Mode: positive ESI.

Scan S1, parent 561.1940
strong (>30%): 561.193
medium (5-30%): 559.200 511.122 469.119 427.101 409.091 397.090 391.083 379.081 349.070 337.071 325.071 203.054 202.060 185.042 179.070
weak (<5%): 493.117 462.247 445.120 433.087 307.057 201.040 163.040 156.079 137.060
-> Ion formula C26H34NaO12+; adduct and structure open. Elutes at 3.6 min.

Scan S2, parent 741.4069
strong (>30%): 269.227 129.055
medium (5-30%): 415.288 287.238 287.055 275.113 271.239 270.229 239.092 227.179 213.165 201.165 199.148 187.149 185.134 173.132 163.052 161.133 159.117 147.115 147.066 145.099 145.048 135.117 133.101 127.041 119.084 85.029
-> C38H61O14+; most likely C38H60O14 as [M+H]+. No structure assigned. Elutes at 4.5 min.
Peaks:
  287.238 C20H31O+
  287.055 C15H11O6+
  275.113 C12H19O7+
  269.227 C20H29+
  239.092 C12H15O5+
  213.165 C16H21+
  201.165 C15H21+
  199.148 C15H19+
  187.149 C14H19+
  185.134 C14H17+
  161.133 C12H17+
  159.117 C12H15+
  147.066 C6H11O4+
  135.117 C10H15+
  133.101 C10H13+
  129.055 C6H9O3+
  85.029 C4H5O2+

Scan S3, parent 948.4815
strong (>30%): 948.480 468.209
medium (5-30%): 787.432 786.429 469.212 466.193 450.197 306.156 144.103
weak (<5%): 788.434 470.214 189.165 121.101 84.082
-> Precursor loses C6H10O5 to 786.429. Small ions: 144.103 C7H14NO2+. Elutes at 4.4 min.

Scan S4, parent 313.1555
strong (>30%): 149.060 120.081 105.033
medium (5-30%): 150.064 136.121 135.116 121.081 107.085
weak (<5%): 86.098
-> [M+H]+ of C18H20N2O3; a weak lead is Phe-Phe, NC(Cc1ccccc1)C(=O)NC(Cc1ccccc1)C(=O)O or something close to it. Elutes at 3.7 min.
Peaks:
  149.060 C9H9O2+
  120.081 C8H10N+
  107.085 C8H11+
  105.033 C7H5O+
Possible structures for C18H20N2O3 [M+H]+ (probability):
  Phe-Phe, NC(Cc1ccccc1)C(=O)NC(Cc1ccccc1)C(=O)O 0.63
  NC(Cc1ccccc1)C(=O)NCCOC(=O)c1ccccc1 (in silico) 0.04
  other 0.33

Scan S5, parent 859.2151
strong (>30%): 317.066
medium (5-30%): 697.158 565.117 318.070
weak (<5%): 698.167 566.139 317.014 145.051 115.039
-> C36H43O24+; most likely C36H42O24 as [M+H]+. No structure assigned. Class: Flavonoids. Elutes at 3.7 min.
Peaks:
  565.117 C25H25O15+
  317.066 C16H13O7+
  317.014 C11H9O11+

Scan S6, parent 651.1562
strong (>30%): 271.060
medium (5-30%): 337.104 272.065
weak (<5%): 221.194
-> Ion formula C29H31O17+; adduct and structure open. This scan alone may not settle the call. Elutes at 4.3 min.
Peaks:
  271.060 C15H11O5+
Possible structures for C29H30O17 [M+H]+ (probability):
  CC(=O)OCC1OC(Oc2cc(O)c3c(=O)c(-c4ccc(O)cc4)coc3c2)C(O)C(O)C1OC1OC(C(=O)O)C(O)C(O)C1O (in silico) 0.08
  Malonylapiin, O=C(O)CC(=O)OCC1OC(Oc2cc(O)c3c(=O)cc(-c4ccc(O)cc4)oc3c2)C(OC2OCC(O)(CO)C2O)C(O)C1O 0.04
  other 0.88

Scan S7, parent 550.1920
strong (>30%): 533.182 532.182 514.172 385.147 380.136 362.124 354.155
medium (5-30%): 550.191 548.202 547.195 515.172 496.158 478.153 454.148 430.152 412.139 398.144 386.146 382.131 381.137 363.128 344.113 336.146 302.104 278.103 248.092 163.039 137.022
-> Precursor loses H2O to 532.182, 2 H2O to 514.172. Ranked ion formulas (unconfirmed): C23H34N3NaO9P+ 0.08. Elutes at 3.3 min.

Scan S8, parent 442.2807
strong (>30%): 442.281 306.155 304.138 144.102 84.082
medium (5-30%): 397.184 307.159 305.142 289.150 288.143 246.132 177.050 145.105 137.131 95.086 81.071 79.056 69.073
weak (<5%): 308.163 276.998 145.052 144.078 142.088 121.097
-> Ranked ion formulas (unconfirmed): C23H40NO7+ 0.54. Assuming C23H40NO7+: assigned ions: 306.155 C13H24NO7+, 304.138 C13H22NO7+, 288.143 C13H22NO6+, 95.086 C7H11+. Elutes at 4.6 min.

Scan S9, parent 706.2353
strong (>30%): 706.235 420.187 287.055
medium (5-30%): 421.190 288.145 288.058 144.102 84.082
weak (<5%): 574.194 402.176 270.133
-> C33H40NO16+; most likely C33H39NO16 as [M+H]+. No structure assigned. Class: Flavonoids. Elutes at 3.8 min.
Peaks:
  706.235 precursor
  574.194 C28H32NO12+
  420.187 C18H30NO10+
  402.176 C18H28NO9+
  288.145 C13H22NO6+
  287.055 C15H11O6+
  270.133 C13H20NO5+
  144.102 C7H14NO2+
  84.082 C5H10N+

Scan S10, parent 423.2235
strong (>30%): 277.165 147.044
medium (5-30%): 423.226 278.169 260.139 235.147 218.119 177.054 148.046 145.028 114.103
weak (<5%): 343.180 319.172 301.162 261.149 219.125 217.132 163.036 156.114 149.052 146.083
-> C20H31N4O6+; most likely C20H30N4O6 as [M+H]+. No structure assigned. Elutes at 3.1 min.
Peaks:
  423.226 precursor
  277.165 C13H25O6+
  260.139 C14H18N3O2+
  218.119 C13H16NO2+
  177.054 C10H9O3+
  163.036 C4H7N2O5+
  147.044 C9H7O2+
  145.028 C9H5O2+
  114.103 C5H12N3+

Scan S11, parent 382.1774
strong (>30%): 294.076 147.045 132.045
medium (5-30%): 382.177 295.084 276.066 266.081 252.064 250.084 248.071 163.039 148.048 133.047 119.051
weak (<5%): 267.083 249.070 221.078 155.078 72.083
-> Ranked ion formulas (unconfirmed): C21H24N3O4+ 0.42. Elutes at 3.7 min.

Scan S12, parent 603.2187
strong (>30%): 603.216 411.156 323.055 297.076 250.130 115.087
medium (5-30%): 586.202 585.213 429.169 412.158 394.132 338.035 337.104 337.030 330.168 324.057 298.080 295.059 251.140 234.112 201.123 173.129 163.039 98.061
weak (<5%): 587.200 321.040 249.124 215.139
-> Ion formula probably C29H35N2O12+. Elutes at 3.3 min.
Peaks:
  603.216 precursor
  429.169 C27H25O5+
  411.156 C22H23N2O6+
  338.035 C10H12NO12+
  337.104 C15H17N2O7+
  337.030 C13H9N2O9+
  323.055 C18H11O6+
  297.076 C17H13O5+
  251.140 C13H19N2O3+
  250.130 C13H18N2O3+•
  249.124 C13H17N2O3+
  215.139 C10H19N2O3+
  201.123 C9H17N2O3+
  173.129 C8H17N2O2+
  163.039 C9H7O3+
  115.087 C5H11N2O+
  98.061 C5H8NO+

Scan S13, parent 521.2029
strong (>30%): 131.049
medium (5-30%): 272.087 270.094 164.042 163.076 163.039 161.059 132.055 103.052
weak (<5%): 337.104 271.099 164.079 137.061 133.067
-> Ion formula C26H33O11+; adduct and structure open. This scan alone may not settle the call. Elutes at 3.3 min.
Peaks:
  163.076 C10H11O2+
  163.039 C9H7O3+
  131.049 C9H7O+
Possible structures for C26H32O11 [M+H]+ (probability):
  Dehydrodiconiferyl alcohol 4-O-beta-D-glucopyranoside, COc1cc(C2Oc3c(OC)cc(C=CCO)cc3C2CO)ccc1OC1OC(CO)C(O)C(O)C1O 0.16
  other 0.84

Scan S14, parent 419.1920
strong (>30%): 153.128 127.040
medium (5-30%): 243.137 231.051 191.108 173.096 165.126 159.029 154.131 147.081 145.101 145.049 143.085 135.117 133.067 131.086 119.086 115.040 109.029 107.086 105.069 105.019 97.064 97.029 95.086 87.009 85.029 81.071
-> C19H31O10+; most likely C19H30O10 as [M+H]+. No structure assigned. Elutes at 4.4 min.
Peaks:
  231.051 C9H11O7+
  173.096 C12H13O+
  159.029 C6H7O5+
  153.128 C10H17O+
  147.081 C10H11O+
  145.101 C11H13+
  145.049 C6H9O4+
  143.085 C11H11+
  135.117 C10H15+
  131.086 C10H11+
  127.040 C6H7O3+
  119.086 C9H11+
  115.040 C5H7O3+
  109.029 C6H5O2+
  107.086 C8H11+
  105.069 C8H9+
  105.019 C3H5O4+
  97.064 C6H9O+
  97.029 C5H5O2+
  95.086 C7H11+
  87.009 C3H3O3+
  85.029 C4H5O2+
Possible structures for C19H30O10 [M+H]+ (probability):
  CC(C)C1=CC(OC2OC(COC(=O)CC(=O)O)C(O)C(O)C2O)C(C)(O)CC1 0.13
  CC(C)C1=C(OC2OC(COC(=O)CC(=O)O)C(O)C(O)C2O)CC(C)(O)CC1 0.05
  other 0.82

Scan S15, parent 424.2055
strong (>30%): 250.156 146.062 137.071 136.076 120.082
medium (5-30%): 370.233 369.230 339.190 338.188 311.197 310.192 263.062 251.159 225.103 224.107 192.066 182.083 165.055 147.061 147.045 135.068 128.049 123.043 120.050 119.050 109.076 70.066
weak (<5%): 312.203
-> Small ions: 137.071 C7H9N2O+, 136.076 C8H10NO+, 128.049 C9H6N+, 109.076 C6H9N2+. Elutes at 4.6 min.

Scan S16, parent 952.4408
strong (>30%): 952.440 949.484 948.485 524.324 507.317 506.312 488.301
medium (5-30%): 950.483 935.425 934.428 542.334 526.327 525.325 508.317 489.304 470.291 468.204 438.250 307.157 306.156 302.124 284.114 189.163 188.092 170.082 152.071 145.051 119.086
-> Precursor loses H2O to 934.428. Small ions: 170.082 C8H12NO3+, 152.071 C8H10NO2+, 119.086 C9H11+. Elutes at 4.6 min.

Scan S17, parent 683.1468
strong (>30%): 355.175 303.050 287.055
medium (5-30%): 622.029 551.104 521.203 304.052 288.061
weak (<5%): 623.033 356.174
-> C29H31O19+; most likely C29H30O19 as [M+H]+. No structure assigned. Class: Flavonoids. Elutes at 4.1 min.
Peaks:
  551.104 C24H23O15+
  303.050 C15H11O7+
  287.055 C15H11O6+

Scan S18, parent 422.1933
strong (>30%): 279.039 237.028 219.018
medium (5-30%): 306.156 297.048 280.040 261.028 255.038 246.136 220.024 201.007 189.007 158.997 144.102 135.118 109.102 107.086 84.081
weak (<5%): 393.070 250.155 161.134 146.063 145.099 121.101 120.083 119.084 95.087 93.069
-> Small ions: 109.102 C8H13+, 107.086 C8H11+, 84.081 C5H10N+. Elutes at 4.6 min.

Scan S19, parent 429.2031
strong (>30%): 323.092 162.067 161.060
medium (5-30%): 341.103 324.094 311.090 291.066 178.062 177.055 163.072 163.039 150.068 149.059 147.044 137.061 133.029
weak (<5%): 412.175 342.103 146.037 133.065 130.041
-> Ion formula probably C23H29N2O6+. Elutes at 3.9 min.
Peaks:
  341.103 C19H17O6+ loss of C4H12N2
  177.055 C10H9O3+
  163.039 C9H7O3+
  162.067 C10H10O2+•
  161.060 C10H9O2+
  150.068 C9H10O2+•
  149.059 C9H9O2+
  147.044 C9H7O2+
  133.065 C9H9O+
  133.029 C8H5O2+

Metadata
Source given for the study: food metagenome
Instrument: maXis
Method: dilution 1x
Material: thai pepper
Title: GFOP - subsets - Qemistree
